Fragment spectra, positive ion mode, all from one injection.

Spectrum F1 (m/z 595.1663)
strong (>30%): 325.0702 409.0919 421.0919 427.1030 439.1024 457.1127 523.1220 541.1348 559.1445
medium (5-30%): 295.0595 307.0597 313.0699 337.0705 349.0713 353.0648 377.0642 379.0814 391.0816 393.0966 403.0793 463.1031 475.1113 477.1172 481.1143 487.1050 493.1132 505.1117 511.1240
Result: Ion formula C27H31O15+; adduct and structure open. Confidence 1.00. Retention time: 262 s.
Fragment ions: 295.0595 C17H11O5+; 307.0597 C18H11O5+; 313.0699 C17H13O6+; 325.0702 C18H13O6+; 337.0705 C19H13O6+; 353.0648 C19H13O7+; 427.1030 C22H19O9+ (loss of C5H12O6); 457.1127 C23H21O10+ (loss of C4H10O5); 463.1031 C25H19O9+ (loss of C2H12O6); 477.1172 C26H21O9+ (loss of CH10O6); 481.1143 C25H21O10+ (loss of C2H10O5); 493.1132 C26H21O10+ (loss of CH10O5); 505.1117 C27H21O10+ (loss of H10O5); 511.1240 C26H23O11+ (loss of CH8O4); 523.1220 C27H23O11+ (loss of H8O4); 541.1348 C27H25O12+ (loss of 3 H2O); 559.1445 C27H27O13+ (loss of 2 H2O)

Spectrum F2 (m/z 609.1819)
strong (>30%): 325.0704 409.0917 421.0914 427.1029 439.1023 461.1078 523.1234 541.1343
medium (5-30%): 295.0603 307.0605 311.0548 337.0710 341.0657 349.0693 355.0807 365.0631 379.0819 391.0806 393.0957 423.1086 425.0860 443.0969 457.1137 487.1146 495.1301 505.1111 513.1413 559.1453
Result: C28H33O15+; most likely C28H32O15 as [M+H]+. No structure assigned. Retention time: 263 s.

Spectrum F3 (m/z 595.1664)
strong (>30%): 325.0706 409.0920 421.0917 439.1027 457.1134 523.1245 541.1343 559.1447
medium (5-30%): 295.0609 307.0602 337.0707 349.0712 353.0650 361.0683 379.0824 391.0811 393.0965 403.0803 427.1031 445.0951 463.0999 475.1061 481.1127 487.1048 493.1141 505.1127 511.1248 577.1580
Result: Ion formula C27H31O15+; adduct and structure open. Confidence 1.00. Retention time: 263 s.
Fragment ions: 295.0609 C17H11O5+; 307.0602 C18H11O5+; 325.0706 C18H13O6+; 337.0707 C19H13O6+; 353.0650 C19H13O7+; 427.1031 C22H19O9+ (loss of C5H12O6); 457.1134 C23H21O10+ (loss of C4H10O5); 481.1127 C25H21O10+ (loss of C2H10O5); 493.1141 C26H21O10+ (loss of CH10O5); 505.1127 C27H21O10+ (loss of H10O5); 511.1248 C26H23O11+ (loss of CH8O4); 523.1245 C27H23O11+ (loss of H8O4); 541.1343 C27H25O12+ (loss of 3 H2O); 559.1447 C27H27O13+ (loss of 2 H2O); 577.1580 C27H29O14+ (loss of H2O)

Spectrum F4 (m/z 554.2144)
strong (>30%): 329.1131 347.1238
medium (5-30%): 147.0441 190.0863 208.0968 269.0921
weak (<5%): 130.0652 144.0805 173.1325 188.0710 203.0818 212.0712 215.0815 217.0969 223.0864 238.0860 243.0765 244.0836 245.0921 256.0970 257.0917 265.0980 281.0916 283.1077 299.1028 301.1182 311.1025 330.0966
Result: Tentative composition C28H32N3O9+. Confidence 0.63. Retention time: 264 s.
Fragment ions: 147.0441 C9H7O2+; 190.0863 C11H12NO2+; 208.0968 C11H14NO3+; 245.0921 C13H13N2O3+; 269.0921 C15H13N2O3+; 329.1131 C17H17N2O5+; 347.1238 C17H19N2O6+

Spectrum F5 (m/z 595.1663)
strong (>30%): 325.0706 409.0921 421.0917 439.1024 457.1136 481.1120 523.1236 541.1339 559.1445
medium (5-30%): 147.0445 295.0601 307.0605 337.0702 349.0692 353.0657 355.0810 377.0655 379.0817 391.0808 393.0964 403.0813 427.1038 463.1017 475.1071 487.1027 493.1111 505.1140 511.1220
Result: Ion formula C27H31O15+; adduct and structure open. Confidence 1.00. Retention time: 265 s.
Fragment ions: 147.0445 C9H7O2+; 295.0601 C17H11O5+; 307.0605 C18H11O5+; 325.0706 C18H13O6+; 337.0702 C19H13O6+; 353.0657 C19H13O7+; 355.0810 C19H15O7+; 427.1038 C22H19O9+ (loss of C5H12O6); 457.1136 C23H21O10+ (loss of C4H10O5); 463.1017 C25H19O9+ (loss of C2H12O6); 475.1071 C19H23O14+ (loss of C8H8O); 481.1120 C25H21O10+ (loss of C2H10O5); 505.1140 C27H21O10+ (loss of H10O5); 511.1220 C26H23O11+ (loss of CH8O4); 523.1236 C27H23O11+ (loss of H8O4); 541.1339 C27H25O12+ (loss of 3 H2O); 559.1445 C27H27O13+ (loss of 2 H2O)

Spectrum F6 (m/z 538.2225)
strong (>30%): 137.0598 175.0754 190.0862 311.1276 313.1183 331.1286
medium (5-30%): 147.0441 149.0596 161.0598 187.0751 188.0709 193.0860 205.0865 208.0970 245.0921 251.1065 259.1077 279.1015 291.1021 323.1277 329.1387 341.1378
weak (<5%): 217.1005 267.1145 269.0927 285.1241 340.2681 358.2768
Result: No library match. Candidate ion formulas, none certain: C25H36N3O8S+, score 0.29. Retention time: 265 s.

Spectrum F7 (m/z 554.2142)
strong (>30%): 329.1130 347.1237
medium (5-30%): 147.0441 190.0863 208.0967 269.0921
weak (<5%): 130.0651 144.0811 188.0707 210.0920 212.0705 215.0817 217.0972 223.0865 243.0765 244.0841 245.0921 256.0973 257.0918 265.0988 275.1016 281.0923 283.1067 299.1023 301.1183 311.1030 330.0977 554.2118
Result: Tentative composition C28H32N3O9+. Confidence 0.63. Retention time: 265 s.
Fragment ions: 147.0441 C9H7O2+; 190.0863 C11H12NO2+; 208.0967 C11H14NO3+; 245.0921 C13H13N2O3+; 269.0921 C15H13N2O3+; 329.1130 C17H17N2O5+; 347.1237 C17H19N2O6+; 554.2118 C28H32N3O9+ (precursor)

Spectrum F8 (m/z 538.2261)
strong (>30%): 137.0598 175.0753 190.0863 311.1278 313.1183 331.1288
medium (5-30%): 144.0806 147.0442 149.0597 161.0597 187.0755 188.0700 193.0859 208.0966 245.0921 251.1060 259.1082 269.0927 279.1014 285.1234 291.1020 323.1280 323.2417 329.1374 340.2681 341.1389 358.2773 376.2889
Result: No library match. Candidate ion formulas, none certain: C22H40N3O8S2+, score 0.09. By mass alone: 144.0806 C10H10N+. Retention time: 266 s.

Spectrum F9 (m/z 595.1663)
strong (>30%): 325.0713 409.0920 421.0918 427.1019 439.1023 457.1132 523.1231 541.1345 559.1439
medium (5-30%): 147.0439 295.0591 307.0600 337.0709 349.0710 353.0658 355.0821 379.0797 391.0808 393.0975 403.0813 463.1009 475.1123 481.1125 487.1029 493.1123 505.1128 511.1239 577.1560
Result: Ion formula C27H31O15+; adduct and structure open. Retention time: 266 s.

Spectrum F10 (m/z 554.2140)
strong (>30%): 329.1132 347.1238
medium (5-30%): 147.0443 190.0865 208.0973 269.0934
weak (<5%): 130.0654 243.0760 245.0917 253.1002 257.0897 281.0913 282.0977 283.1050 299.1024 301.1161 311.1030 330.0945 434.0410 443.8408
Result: Tentative composition C28H32N3O9+. Confidence 0.63. Retention time: 266 s.
Fragment ions: 147.0443 C9H7O2+; 190.0865 C11H12NO2+; 208.0973 C11H14NO3+; 243.0760 C13H11N2O3+; 245.0917 C13H13N2O3+; 269.0934 C15H13N2O3+; 329.1132 C17H17N2O5+; 347.1238 C17H19N2O6+

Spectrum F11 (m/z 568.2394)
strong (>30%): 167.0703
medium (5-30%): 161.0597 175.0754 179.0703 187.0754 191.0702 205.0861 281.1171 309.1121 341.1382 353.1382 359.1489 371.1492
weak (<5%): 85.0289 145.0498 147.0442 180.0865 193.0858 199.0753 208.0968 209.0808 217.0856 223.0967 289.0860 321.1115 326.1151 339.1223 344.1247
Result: [M+NH4]+ of C27H34O12; a weak lead is Scorzonoside, COc1cc(C2Oc3c(OC)cc(C=CCO)cc3C2CO)cc(OC)c1OC1OC(CO)C(O)C(O)C1O or something close to it. Confidence 0.52. Retention time: 267 s.
Fragment ions: 161.0597 C10H9O2+; 167.0703 C9H11O3+; 175.0754 C11H11O2+; 179.0703 C10H11O3+; 187.0754 C12H11O2+; 191.0702 C11H11O3+; 205.0861 C12H13O3+; 281.1171 C18H17O3+; 309.1121 C19H17O4+; 341.1382 C20H21O5+; 359.1489 C20H23O6+; 371.1492 C21H23O6+ (loss of C6H15NO6)
Possible structures for C27H34O12 [M+NH4]+ (probability): Scorzonoside, COc1cc(C2Oc3c(OC)cc(C=CCO)cc3C2CO)cc(OC)c1OC1OC(CO)C(O)C(O)C1O, p=0.13; COc1cc(C2Oc3c(OC)cc(C=CCO)cc3C2COC2OC(CO)C(O)C(O)C2O)cc(OC)c1O, p=0.04; something else, p=0.83

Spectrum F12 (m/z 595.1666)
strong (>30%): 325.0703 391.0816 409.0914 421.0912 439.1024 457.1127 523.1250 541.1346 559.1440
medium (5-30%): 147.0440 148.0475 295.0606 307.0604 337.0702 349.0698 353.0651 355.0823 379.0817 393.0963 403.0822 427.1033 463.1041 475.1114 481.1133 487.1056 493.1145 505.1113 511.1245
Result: Ion formula C27H31O15+; adduct and structure open. Confidence 1.00. Retention time: 267 s.
Fragment ions: 147.0440 C9H7O2+; 295.0606 C17H11O5+; 307.0604 C18H11O5+; 325.0703 C18H13O6+; 337.0702 C19H13O6+; 353.0651 C19H13O7+; 355.0823 C19H15O7+; 427.1033 C22H19O9+ (loss of C5H12O6); 457.1127 C23H21O10+ (loss of C4H10O5); 463.1041 C25H19O9+ (loss of C2H12O6); 481.1133 C25H21O10+ (loss of C2H10O5); 493.1145 C26H21O10+ (loss of CH10O5); 511.1245 C26H23O11+ (loss of CH8O4); 523.1250 C27H23O11+ (loss of H8O4); 541.1346 C27H25O12+ (loss of 3 H2O); 559.1440 C27H27O13+ (loss of 2 H2O)

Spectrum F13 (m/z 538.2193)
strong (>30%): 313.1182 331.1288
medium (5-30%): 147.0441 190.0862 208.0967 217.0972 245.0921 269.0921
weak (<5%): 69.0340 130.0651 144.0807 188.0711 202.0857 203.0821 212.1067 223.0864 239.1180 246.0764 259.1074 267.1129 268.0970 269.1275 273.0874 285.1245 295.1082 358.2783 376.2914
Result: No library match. Candidate ion formulas, none certain: C28H32N3O8+, score 0.13. Retention time: 267 s.

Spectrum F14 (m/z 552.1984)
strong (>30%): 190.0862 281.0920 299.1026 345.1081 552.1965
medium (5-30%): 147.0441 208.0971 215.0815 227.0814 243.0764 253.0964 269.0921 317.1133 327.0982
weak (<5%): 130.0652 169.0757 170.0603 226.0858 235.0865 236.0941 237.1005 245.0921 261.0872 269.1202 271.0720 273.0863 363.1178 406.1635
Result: Tentative composition C26H32NO12+. What was isolated is the M+2 isotope of that ion. Retention time: 268 s.

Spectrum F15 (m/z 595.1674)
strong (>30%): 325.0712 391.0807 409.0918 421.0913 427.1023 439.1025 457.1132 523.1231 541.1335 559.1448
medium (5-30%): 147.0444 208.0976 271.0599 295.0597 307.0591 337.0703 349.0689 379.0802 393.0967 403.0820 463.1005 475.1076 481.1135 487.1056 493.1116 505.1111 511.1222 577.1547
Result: Ion formula C27H31O15+; adduct and structure open. Retention time: 269 s.

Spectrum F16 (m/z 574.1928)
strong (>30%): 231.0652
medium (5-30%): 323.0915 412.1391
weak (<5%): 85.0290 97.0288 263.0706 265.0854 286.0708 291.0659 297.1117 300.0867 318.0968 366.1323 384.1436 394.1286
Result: Tentative composition C28H32NO12+. Confidence 0.85. Retention time: 270 s.
Fragment ions: 231.0652 C13H11O4+; 323.0915 C19H15O5+; 412.1391 C22H22NO7+ (loss of C6H10O5)

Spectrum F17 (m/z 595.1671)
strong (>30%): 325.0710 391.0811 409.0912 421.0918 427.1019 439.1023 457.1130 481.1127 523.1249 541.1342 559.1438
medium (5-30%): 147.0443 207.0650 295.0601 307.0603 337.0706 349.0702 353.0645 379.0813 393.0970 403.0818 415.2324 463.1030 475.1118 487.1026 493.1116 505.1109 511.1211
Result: Ion formula C27H31O15+; adduct and structure open. Retention time: 270 s.

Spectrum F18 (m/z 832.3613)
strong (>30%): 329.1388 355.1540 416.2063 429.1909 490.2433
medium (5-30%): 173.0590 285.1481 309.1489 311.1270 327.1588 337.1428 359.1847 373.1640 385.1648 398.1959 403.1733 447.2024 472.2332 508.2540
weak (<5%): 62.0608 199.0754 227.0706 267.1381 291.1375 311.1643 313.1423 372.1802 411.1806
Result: Tentative composition C38H58NO19+. Confidence 0.58. Retention time: 270 s.
Fragment ions: 173.0590 C11H9O2+; 285.1481 C18H21O3+; 309.1489 C20H21O3+; 311.1270 C19H19O4+; 311.1643 C20H23O3+; 327.1588 C20H23O4+; 329.1388 C19H21O5+; 337.1428 C21H21O4+; 355.1540 C21H23O5+; 359.1847 C21H27O5+; 373.1640 C21H25O6+; 385.1648 C22H25O6+; 398.1959 C23H28NO5+; 411.1806 C24H27O6+; 416.2063 C23H30NO6+; 429.1909 C24H29O7+; 447.2024 C24H31O8+; 472.2332 C26H34NO7+; 490.2433 C26H36NO8+; 508.2540 C26H38NO9+

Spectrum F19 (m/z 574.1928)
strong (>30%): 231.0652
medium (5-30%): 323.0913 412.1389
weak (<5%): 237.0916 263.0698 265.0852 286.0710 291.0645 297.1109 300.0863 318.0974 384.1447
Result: Tentative composition C28H32NO12+. Confidence 0.85. Retention time: 271 s.
Fragment ions: 231.0652 C13H11O4+; 323.0913 C19H15O5+; 412.1389 C22H22NO7+ (loss of C6H10O5)

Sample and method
Source: Pachystachys lutea
MS platform: Orbitrap Fusion
Material: leaf
Setting: botanical garden, adult live plants
Dataset: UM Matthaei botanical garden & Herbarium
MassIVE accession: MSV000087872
